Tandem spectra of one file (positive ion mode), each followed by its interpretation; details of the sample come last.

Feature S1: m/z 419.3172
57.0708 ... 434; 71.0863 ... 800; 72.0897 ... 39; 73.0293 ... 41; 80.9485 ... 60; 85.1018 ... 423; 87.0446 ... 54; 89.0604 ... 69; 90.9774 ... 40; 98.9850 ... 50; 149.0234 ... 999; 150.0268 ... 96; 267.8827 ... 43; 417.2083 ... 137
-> Low-mass fragments fit 89.0604 C4H9O2+, 87.0446 C4H7O2+, 85.1018 C6H13+, 71.0863 C5H11+, 57.0708 C4H9+. No formula scored well. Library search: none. Retention time: 2.9 min.

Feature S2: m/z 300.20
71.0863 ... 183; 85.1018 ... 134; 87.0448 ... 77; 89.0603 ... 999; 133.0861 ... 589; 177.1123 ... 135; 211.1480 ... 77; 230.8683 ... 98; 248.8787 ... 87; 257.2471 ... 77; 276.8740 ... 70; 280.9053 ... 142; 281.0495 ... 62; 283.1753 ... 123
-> Low-mass fragments fit 89.0603 C4H9O2+, 87.0448 C4H7O2+, 85.1018 C6H13+, 71.0863 C5H11+. Possible markers: 89.0603 (polyethylene glycol unit). No formula scored well. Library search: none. Retention time: 2.9 min.

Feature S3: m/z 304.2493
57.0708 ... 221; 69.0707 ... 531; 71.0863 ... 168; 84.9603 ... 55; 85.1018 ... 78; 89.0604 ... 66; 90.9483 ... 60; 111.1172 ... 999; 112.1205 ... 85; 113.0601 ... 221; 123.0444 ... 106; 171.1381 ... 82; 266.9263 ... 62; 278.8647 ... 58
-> Low-mass fragments fit 111.1172 C8H15+, 89.0604 C4H9O2+, 85.1018 C6H13+, 71.0863 C5H11+, 69.0707 C5H9+. No formula scored well. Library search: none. Retention time: 2.9 min.

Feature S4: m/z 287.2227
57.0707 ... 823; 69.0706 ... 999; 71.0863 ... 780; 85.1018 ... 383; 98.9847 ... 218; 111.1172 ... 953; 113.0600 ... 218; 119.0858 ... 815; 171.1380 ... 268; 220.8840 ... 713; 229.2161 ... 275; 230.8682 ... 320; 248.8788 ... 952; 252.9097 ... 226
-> Low-mass fragments fit 113.0600 C6H9O2+, 111.1172 C8H15+, 85.1018 C6H13+, 71.0863 C5H11+, 69.0706 C5H9+, 57.0707 C4H9+. No formula scored well. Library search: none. Retention time: 2.9 min.

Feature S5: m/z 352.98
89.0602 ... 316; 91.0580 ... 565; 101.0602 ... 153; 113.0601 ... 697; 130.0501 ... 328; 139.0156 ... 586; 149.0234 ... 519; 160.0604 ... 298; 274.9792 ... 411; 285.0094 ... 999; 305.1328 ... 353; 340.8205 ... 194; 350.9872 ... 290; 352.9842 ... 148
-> Reads as inorganic or metal-containing ion. This scan alone may not settle the call. Retention time: 2.9 min.

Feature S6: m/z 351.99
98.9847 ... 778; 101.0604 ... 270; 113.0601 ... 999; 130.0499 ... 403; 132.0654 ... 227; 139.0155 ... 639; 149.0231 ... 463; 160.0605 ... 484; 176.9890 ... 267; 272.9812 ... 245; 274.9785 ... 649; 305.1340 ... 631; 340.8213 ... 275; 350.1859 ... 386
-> Low-mass fragments fit 113.0601 C6H9O2+, 101.0604 C5H9O2+. No formula scored well. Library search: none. Retention time: 2.9 min.

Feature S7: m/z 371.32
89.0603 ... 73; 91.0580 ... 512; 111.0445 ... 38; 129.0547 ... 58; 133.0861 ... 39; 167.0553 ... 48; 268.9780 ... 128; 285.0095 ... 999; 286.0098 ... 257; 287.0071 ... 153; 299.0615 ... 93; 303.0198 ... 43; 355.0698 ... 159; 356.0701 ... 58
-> Reads as siloxane background ion. Retention time: 3.0 min.

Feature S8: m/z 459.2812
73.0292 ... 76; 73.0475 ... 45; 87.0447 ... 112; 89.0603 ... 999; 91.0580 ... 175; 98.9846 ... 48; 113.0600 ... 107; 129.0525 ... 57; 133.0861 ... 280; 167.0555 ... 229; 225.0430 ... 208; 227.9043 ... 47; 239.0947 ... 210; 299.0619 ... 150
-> Low-mass fragments fit 113.0600 C6H9O2+, 89.0603 C4H9O2+, 87.0447 C4H7O2+, 73.0292 C3H5O2+. Possible markers: 89.0603 (polyethylene glycol unit). No formula scored well. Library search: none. Retention time: 3.0 min.

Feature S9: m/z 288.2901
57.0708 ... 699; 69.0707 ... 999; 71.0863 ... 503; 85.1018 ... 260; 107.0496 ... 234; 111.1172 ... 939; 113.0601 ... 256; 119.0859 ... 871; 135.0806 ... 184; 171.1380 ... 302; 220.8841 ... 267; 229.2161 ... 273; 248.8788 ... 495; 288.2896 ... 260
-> Low-mass fragments fit 85.1018 C6H13+, 71.0863 C5H11+, 69.0707 C5H9+, 57.0708 C4H9+. No formula scored well. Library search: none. Retention time: 3.0 min.

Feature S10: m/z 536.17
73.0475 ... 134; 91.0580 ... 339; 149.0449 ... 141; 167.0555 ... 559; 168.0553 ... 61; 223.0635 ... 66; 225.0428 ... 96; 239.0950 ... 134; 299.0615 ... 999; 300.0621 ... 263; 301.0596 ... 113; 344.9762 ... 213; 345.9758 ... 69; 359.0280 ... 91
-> Reads as siloxane background ion. Retention time: 3.0 min.

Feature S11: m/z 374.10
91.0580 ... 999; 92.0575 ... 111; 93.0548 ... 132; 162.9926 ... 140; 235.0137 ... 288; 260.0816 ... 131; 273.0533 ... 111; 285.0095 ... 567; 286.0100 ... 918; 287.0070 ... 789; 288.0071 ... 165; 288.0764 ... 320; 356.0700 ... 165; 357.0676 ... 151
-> Low-mass fragments fit 93.0548 C3H9O3+. No formula scored well. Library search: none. Retention time: 3.0 min.

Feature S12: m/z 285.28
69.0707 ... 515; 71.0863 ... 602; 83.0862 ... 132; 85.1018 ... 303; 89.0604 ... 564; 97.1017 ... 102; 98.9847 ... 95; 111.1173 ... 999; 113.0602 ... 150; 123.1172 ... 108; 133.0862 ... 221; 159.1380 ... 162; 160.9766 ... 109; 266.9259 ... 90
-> Low-mass fragments fit 111.1173 C8H15+, 97.1017 C7H13+, 89.0604 C4H9O2+, 85.1018 C6H13+, 83.0862 C6H11+, 71.0863 C5H11+, 69.0707 C5H9+. Possible markers: 89.0604 (polyethylene glycol unit). No formula scored well. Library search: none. Retention time: 3.0 min.

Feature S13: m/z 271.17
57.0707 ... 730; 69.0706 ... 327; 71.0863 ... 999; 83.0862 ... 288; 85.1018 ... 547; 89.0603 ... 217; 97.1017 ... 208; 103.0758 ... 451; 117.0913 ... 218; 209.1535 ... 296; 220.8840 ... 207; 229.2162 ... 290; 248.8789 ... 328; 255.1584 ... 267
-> Low-mass fragments fit 97.1017 C7H13+, 89.0603 C4H9O2+, 85.1018 C6H13+, 83.0862 C6H11+, 71.0863 C5H11+, 69.0706 C5H9+, 57.0707 C4H9+. Possible markers: 89.0603 (polyethylene glycol unit). No formula scored well. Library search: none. Retention time: 3.0 min.

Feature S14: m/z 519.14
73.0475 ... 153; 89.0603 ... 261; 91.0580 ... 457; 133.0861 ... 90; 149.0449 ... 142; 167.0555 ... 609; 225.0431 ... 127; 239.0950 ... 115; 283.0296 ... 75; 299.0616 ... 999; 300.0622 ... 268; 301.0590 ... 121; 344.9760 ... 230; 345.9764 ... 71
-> Reads as siloxane background ion. Retention time: 3.0 min.

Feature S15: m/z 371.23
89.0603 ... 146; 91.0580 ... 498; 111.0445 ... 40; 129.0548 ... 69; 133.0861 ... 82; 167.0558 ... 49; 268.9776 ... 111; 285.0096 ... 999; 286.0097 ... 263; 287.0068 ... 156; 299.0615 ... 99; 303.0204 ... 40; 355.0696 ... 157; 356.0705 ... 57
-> Reads as siloxane background ion. Retention time: 3.0 min.

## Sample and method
Sample origin: Theonella swinhoei
Acquired on: Q Exactive
Preparation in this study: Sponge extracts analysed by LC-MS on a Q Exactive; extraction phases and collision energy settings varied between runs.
Study design: Extracts of Theonella swinhoei (white chemotype) sponges from Israel and Japan were analysed by LC-MS to study production of theonellamide peptides. Runs cover whole sponge, separated cell fractions and different extraction or acquisition settings.
Project: Theonella swinhoei (white chemotype)
Accession: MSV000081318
